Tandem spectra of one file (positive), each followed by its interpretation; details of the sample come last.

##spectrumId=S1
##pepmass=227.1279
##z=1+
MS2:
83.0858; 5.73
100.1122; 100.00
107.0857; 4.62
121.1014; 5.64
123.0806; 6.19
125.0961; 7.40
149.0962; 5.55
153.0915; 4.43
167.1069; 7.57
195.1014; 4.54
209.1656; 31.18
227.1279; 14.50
C12H19O4+; most likely C12H18O4 as [M+H]+. No structure assigned. Some main peaks are unassigned, so the spectrum may be mixed. RT 6.6 min.

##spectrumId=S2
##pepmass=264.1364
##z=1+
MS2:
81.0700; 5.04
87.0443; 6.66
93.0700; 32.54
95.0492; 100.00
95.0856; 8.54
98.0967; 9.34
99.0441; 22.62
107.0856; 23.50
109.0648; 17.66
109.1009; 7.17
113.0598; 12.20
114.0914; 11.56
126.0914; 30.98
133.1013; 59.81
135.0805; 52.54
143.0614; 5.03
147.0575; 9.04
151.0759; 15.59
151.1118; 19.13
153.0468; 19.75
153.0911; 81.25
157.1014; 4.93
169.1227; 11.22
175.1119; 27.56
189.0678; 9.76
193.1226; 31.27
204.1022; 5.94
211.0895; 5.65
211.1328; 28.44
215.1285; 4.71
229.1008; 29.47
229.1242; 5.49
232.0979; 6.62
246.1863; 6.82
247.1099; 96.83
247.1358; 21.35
Best ion formula, uncertain: C12H23ClNO3+. RT 6.6 min.
Annotated peaks: 81.0700 C6H9+ loss of C6H14ClNO3; 87.0443 C4H7O2+ loss of C8H16ClNO; 93.0700 C7H9+ loss of C5H14ClNO3; 95.0492 C6H7O+ loss of C6H16ClNO2; 95.0856 C7H11+ loss of C5H12ClNO3; 99.0441 C5H7O2+ loss of C7H16ClNO; 107.0856 C8H11+ loss of C4H12ClNO3; 109.0648 C7H9O+ loss of C5H14ClNO2; 109.1009 C8H13+ loss of C4H10ClNO3; 113.0598 C6H9O2+ loss of C6H14ClNO; 133.1013 C10H13+ loss of C2H10ClNO3; 135.0805 C9H11O+ loss of C3H12ClNO2; 143.0614 C8H12Cl+ loss of C4H11NO3; 147.0575 C7H12ClO+ loss of C5H11NO2; 151.1118 C10H15O+ loss of C2H8ClNO2; 153.0468 C9H10Cl+ loss of C3H13NO3; 153.0911 C9H13O2+ loss of C3H10ClNO; 169.1227 C10H17O2+ loss of C2H6ClNO; 189.0678 C9H14ClO2+ loss of C3H9NO; 211.0895 C12H16ClO+ loss of 2 H2O + NH3; 247.1099 C12H20ClO3+ loss of NH3

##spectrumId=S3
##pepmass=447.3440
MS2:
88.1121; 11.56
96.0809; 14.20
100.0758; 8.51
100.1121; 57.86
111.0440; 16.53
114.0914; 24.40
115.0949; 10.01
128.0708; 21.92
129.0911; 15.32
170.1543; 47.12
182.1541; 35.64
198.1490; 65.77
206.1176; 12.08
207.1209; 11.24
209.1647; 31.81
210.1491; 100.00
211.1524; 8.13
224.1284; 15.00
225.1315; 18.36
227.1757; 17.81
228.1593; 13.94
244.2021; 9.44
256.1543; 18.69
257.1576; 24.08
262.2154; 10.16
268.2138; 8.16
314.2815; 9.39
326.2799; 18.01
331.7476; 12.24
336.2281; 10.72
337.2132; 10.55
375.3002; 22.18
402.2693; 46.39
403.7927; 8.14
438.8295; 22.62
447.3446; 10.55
Fragments with one fitting formula: 170.1543 C10H20NO+, 129.0911 C7H13O2+, 128.0708 C6H10NO2+, 114.0914 C6H12NO+, 111.0440 C6H7O2+, 100.1121 C6H14N+, 100.0758 C5H10NO+, 96.0809 C6H10N+, 88.1121 C5H14N+. Formula candidates: C23H47N2O6+ (score 0.09, explains 73%). RT 6.6 min.

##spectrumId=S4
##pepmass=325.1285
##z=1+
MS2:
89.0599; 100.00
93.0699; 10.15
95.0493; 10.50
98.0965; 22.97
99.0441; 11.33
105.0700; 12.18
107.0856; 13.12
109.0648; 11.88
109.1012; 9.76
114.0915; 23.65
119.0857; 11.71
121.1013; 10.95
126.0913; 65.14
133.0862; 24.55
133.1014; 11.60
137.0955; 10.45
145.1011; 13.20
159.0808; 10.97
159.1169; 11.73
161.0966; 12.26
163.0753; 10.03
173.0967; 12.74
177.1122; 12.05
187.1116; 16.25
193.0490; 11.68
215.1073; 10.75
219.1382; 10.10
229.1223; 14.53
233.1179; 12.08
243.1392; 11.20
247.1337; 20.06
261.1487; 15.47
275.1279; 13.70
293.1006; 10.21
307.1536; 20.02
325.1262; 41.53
C16H21O7+; most likely C16H20O7 as [M+H]+. No structure assigned. A better scan would help confirm this. RT 6.6 min.
Annotated peaks: 89.0599 C4H9O2+; 93.0699 C7H9+; 95.0493 C6H7O+; 99.0441 C5H7O2+; 105.0700 C8H9+; 107.0856 C8H11+; 109.0648 C7H9O+; 109.1012 C8H13+; 119.0857 C9H11+; 121.1013 C9H13+; 133.0862 C6H13O3+ loss of C10H8O4; 133.1014 C10H13+ loss of C6H8O7; 137.0955 C9H13O+ loss of C7H8O6; 145.1011 C11H13+ loss of C5H8O7; 159.0808 C11H11O+ loss of C5H10O6; 159.1169 C12H15+ loss of C4H6O7; 161.0966 C11H13O+ loss of C5H8O6; 163.0753 C10H11O2+ loss of C6H10O5; 173.0967 C12H13O+ loss of C4H8O6; 177.1122 C8H17O4+ loss of C8H4O3; 187.1116 C13H15O+ loss of C3H6O6; 193.0490 C10H9O4+ loss of C6H12O3; 215.1073 C14H15O2+ loss of C2H6O5; 219.1382 C14H19O2+ loss of C2H2O5; 229.1223 C15H17O2+ loss of CH4O5; 233.1179 C14H17O3+ loss of C2H4O4; 247.1337 C15H19O3+ loss of CH2O4; 325.1262 precursor

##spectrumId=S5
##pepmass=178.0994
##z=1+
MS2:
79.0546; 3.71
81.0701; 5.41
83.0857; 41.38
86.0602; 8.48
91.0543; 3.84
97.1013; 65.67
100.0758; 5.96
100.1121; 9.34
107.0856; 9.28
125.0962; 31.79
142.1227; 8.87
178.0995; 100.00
Tentatively 8-chlorooctanamide, NC(=O)CCCCCCCCl (C8H16ClNO, [M+H]+). Likely class: Fatty Acyls. RT 6.7 min.
Candidates for C8H16ClNO [M+H]+, with the chance of each: 8-chlorooctanamide, NC(=O)CCCCCCCCl (64%); other (36%)
Annotated peaks: 79.0546 C6H7+ loss of C2H10ClNO; 81.0701 C6H9+ loss of C2H8ClNO; 83.0857 C6H11+ loss of C2H6ClNO; 86.0602 C4H8NO+ loss of C4H9Cl; 97.1013 C7H13+ loss of CH4ClNO; 100.0758 C5H10NO+ loss of C3H7Cl; 100.1121 C6H14N+ loss of C2H3ClO; 142.1227 C8H16NO+ loss of HCl; 178.0995 precursor

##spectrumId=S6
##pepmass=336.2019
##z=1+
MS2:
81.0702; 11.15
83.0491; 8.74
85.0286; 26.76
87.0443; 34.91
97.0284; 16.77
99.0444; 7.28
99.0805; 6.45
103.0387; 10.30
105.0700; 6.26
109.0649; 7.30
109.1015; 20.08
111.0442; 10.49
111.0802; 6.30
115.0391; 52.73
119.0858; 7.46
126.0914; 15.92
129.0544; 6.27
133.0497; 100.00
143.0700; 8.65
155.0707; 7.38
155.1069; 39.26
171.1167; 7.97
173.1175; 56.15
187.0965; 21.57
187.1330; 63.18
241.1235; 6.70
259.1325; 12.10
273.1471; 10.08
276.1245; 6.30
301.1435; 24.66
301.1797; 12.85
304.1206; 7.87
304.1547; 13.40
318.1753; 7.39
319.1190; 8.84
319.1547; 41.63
C15H30NO7+; most likely C15H26O7 as [M+NH4]+. No structure assigned. RT 6.8 min.
Annotated peaks: 81.0702 C6H9+; 83.0491 C5H7O+; 85.0286 C4H5O2+; 87.0443 C4H7O2+; 97.0284 C5H5O2+; 99.0444 C5H7O2+; 99.0805 C6H11O+; 103.0387 C4H7O3+; 105.0700 C8H9+; 109.0649 C7H9O+; 109.1015 C8H13+; 111.0442 C6H7O2+; 111.0802 C7H11O+; 115.0391 C5H7O3+; 119.0858 C9H11+; 129.0544 C6H9O3+; 133.0497 C5H9O4+; 143.0700 C7H11O3+ loss of C8H19NO4; 155.0707 C8H11O3+ loss of C7H19NO4; 155.1069 C9H15O2+ loss of C6H15NO5; 171.1167 C13H15+ loss of C2H15NO7; 173.1175 C9H17O3+ loss of C6H13NO4; 187.0965 C9H15O4+ loss of C6H15NO3; 187.1330 C10H19O3+ loss of C5H11NO4

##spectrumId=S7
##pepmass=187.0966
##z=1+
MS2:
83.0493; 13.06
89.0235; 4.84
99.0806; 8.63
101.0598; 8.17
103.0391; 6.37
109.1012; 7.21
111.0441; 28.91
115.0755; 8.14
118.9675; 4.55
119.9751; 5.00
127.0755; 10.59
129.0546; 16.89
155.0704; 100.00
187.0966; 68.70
C9H15O4+; most likely C9H14O4 as [M+H]+. No structure assigned. RT 6.8 min.
Annotated peaks: 83.0493 C5H7O+ loss of C4H8O3; 89.0235 C3H5O3+ loss of C6H10O; 99.0806 C6H11O+ loss of C3H4O3; 101.0598 C5H9O2+ loss of C4H6O2; 103.0391 C4H7O3+ loss of C5H8O; 109.1012 C8H13+ loss of CH2O4; 111.0441 C6H7O2+ loss of C3H8O2; 115.0755 C6H11O2+ loss of C3H4O2; 127.0755 C7H11O2+ loss of C2H4O2; 129.0546 C6H9O3+ loss of C3H6O; 155.0704 C8H11O3+ loss of CH4O; 187.0966 precursor

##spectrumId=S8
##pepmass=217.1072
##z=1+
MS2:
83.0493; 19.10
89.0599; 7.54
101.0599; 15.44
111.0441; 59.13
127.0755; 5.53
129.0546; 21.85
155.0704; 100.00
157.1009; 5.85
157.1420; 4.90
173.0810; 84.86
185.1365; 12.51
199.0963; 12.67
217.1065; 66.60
Tentatively Lactone G (AA-DEG), O=C1CCCCC(=O)OCCOCCO1 or a related isomer (C10H16O5, [M+H]+). RT 6.8 min.
Candidates for C10H16O5 [M+H]+, with the chance of each: Lactone G (AA-DEG), O=C1CCCCC(=O)OCCOCCO1 (42%); other (58%)
Annotated peaks: 83.0493 C5H7O+ loss of C5H10O4; 89.0599 C4H9O2+ loss of C6H8O3; 101.0599 C5H9O2+ loss of C5H8O3; 111.0441 C6H7O2+ loss of C4H10O3; 127.0755 C7H11O2+ loss of C3H6O3; 129.0546 C6H9O3+ loss of C4H8O2; 155.0704 C8H11O3+ loss of C2H6O2; 173.0810 C8H13O4+ loss of C2H4O; 199.0963 C10H15O4+ loss of H2O; 217.1065 precursor

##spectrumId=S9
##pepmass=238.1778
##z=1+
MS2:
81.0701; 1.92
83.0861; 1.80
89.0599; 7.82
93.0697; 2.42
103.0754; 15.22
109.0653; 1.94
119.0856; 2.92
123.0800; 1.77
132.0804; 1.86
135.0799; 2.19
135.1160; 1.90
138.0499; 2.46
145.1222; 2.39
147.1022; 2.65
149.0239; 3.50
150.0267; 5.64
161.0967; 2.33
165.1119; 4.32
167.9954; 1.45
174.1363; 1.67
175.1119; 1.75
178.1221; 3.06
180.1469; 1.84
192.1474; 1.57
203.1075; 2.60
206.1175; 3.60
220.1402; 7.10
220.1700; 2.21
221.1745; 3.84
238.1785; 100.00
C12H25NNaO2+; most likely C12H25NO2 as [M+Na]+. No structure assigned. This ion alone may not settle the call. RT 6.9 min.
Annotated peaks: 81.0701 C6H9+ loss of C6H16NNaO2; 83.0861 C6H11+ loss of C6H14NNaO2; 93.0697 C7H9+ loss of C5H16NNaO2; 103.0754 C5H11O2+ loss of C7H14NNa; 109.0653 C7H9O+ loss of C5H16NNaO; 119.0856 C9H11+ loss of C3H14NNaO2; 123.0800 C8H11O+ loss of C4H14NNaO; 135.1160 C10H15+ loss of C2H10NNaO2; 145.1222 C8H17O2+ loss of C4H8NNa; 238.1785 precursor

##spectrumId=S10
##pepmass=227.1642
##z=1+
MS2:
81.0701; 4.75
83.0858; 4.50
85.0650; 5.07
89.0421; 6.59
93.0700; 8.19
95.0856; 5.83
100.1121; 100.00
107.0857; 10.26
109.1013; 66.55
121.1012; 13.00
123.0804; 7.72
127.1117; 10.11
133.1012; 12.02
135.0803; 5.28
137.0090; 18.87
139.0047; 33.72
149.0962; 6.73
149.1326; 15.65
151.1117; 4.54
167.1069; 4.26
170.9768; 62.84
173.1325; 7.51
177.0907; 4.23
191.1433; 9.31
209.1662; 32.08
C13H23O3+; most likely C13H22O3 as [M+H]+. No structure assigned. Some main peaks are unassigned, so the spectrum may be mixed. RT 6.9 min.

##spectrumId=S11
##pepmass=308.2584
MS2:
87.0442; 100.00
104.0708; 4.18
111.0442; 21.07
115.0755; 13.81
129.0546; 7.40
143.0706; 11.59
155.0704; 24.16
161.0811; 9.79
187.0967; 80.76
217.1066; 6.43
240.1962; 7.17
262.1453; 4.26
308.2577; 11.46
Best ion formula, uncertain: C19H34NO2+. RT 6.9 min.
Annotated peaks: 87.0442 C4H7O2+; 104.0708 C4H10NO2+; 111.0442 C6H7O2+ loss of C13H27N; 115.0755 C6H11O2+ loss of C13H23N; 240.1962 C14H26NO2+ loss of C5H8; 308.2577 precursor

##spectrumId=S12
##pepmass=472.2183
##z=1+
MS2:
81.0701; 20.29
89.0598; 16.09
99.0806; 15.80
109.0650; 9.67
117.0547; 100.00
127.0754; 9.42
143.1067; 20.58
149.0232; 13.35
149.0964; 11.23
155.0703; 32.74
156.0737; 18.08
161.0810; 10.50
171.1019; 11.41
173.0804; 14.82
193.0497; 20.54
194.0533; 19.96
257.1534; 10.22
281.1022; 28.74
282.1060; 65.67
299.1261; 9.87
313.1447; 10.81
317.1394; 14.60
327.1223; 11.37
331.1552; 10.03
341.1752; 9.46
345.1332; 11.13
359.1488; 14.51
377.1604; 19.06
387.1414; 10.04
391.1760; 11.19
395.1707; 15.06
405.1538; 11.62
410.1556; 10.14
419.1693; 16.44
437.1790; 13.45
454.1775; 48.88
C22H34NO10+; most likely C22H30O10 as [M+NH4]+. No structure assigned. RT 6.9 min.
Annotated peaks: 81.0701 C6H9+; 89.0598 C4H9O2+; 99.0806 C6H11O+; 109.0650 C7H9O+; 117.0547 C5H9O3+; 127.0754 C7H11O2+; 143.1067 C8H15O2+; 149.0232 C8H5O3+; 149.0964 C10H13O+; 155.0703 C8H11O3+; 161.0810 C7H13O4+; 171.1019 C9H15O3+; 173.0804 C8H13O4+; 193.0497 C10H9O4+; 257.1534 C17H21O2+; 281.1022 C14H17O6+ loss of C8H17NO4; 313.1447 C19H21O4+ loss of C3H13NO6; 327.1223 C19H19O5+ loss of C3H15NO5; 331.1552 C19H23O5+ loss of C3H11NO5; 341.1752 C21H25O4+ loss of CH9NO6; 345.1332 C19H21O6+ loss of C3H13NO4; 359.1488 C20H23O6+ loss of C2H11NO4; 377.1604 C20H25O7+ loss of C2H9NO3; 391.1760 C21H27O7+ loss of CH7NO3; 395.1707 C20H27O8+ loss of C2H7NO2; 405.1538 C21H25O8+ loss of CH9NO2; 419.1693 C22H27O8+ loss of 2 H2O + NH3

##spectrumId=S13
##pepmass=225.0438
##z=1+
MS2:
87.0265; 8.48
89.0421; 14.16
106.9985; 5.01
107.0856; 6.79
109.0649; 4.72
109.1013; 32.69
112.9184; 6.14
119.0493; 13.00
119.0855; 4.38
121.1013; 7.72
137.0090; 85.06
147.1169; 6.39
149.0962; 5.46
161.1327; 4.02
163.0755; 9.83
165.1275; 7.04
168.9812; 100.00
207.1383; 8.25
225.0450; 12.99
Neutral losses: C4H8 to 168.9812. RT 6.9 min.

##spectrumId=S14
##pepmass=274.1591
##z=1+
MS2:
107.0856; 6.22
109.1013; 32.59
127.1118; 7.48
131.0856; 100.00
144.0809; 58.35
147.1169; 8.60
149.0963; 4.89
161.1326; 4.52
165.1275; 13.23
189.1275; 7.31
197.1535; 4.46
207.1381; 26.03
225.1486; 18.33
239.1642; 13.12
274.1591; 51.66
C20H20N+; most likely C20H19N as [M+H]+. No structure assigned. RT 6.9 min.
Annotated peaks: 107.0856 C8H11+ loss of C12H9N; 109.1013 C8H13+ loss of C12H7N; 131.0856 C10H11+ loss of C10H9N; 144.0809 C10H10N+ loss of C10H10; 147.1169 C11H15+ loss of C9H5N; 274.1591 precursor

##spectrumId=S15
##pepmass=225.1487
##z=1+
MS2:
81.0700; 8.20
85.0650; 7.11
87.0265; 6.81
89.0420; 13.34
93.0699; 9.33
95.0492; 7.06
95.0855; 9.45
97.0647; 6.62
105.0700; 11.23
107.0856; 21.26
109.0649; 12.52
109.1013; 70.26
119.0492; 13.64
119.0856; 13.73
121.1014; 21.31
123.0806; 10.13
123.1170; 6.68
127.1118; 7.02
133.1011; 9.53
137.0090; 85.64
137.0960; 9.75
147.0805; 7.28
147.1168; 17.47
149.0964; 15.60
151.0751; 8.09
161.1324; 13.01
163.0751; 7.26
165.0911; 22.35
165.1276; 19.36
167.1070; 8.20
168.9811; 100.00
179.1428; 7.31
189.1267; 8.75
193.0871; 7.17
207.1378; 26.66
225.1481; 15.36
C13H21O3+; most likely C13H20O3 as [M+H]+. No structure assigned. RT 6.9 min.
Annotated peaks: 81.0700 C6H9+ loss of C7H12O3; 85.0650 C5H9O+ loss of C8H12O2; 93.0699 C7H9+ loss of C6H12O3; 95.0492 C6H7O+ loss of C7H14O2; 95.0855 C7H11+ loss of C6H10O3; 97.0647 C6H9O+ loss of C7H12O2; 105.0700 C8H9+ loss of C5H12O3; 107.0856 C8H11+ loss of C5H10O3; 109.0649 C7H9O+ loss of C6H12O2; 109.1013 C8H13+ loss of C5H8O3; 119.0492 C8H7O+ loss of C5H14O2; 119.0856 C9H11+ loss of C4H10O3; 121.1014 C9H13+ loss of C4H8O3; 123.0806 C8H11O+ loss of C5H10O2; 123.1170 C9H15+ loss of C4H6O3; 127.1118 C8H15O+ loss of C5H6O2; 133.1011 C10H13+ loss of C3H8O3; 137.0960 C9H13O+ loss of C4H8O2; 147.0805 C10H11O+ loss of C3H10O2; 147.1168 C11H15+ loss of C2H6O3; 149.0964 C10H13O+ loss of C3H8O2; 151.0751 C9H11O2+ loss of C4H10O; 161.1324 C12H17+ loss of CH2O2 + H2O; 163.0751 C10H11O2+ loss of C3H10O; 165.0911 C10H13O2+ loss of C3H8O; 165.1276 C11H17O+ loss of C2H4O2; 167.1070 C10H15O2+ loss of C3H6O; 179.1428 C12H19O+ loss of CH2O2; 189.1267 C13H17O+ loss of 2 H2O; 207.1378 C13H19O2+ loss of H2O; 225.1481 precursor

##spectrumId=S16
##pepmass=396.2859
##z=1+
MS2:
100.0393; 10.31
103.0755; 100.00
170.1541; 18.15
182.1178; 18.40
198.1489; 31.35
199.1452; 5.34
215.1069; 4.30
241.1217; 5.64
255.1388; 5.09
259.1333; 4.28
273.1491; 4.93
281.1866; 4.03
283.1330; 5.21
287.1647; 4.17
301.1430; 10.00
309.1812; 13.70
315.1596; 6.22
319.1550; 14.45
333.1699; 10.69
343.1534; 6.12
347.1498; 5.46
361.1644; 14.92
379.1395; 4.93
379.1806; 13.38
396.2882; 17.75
Fragments with one fitting formula: 170.1541 C10H20NO+, 103.0755 C5H11O2+, 100.0393 C4H6NO2+. Formula candidates: C21H38N3O4+ (score 0.20, explains 45%). RT 7.0 min.

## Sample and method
Source given for the study: environmental samples
Acquired on: Q Exactive
Study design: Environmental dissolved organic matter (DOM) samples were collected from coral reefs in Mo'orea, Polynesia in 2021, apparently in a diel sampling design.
Material: reef water dissolved organic matter
Setting: coral reef
Dataset: Moorea2021 Diel PearlJam Recharge
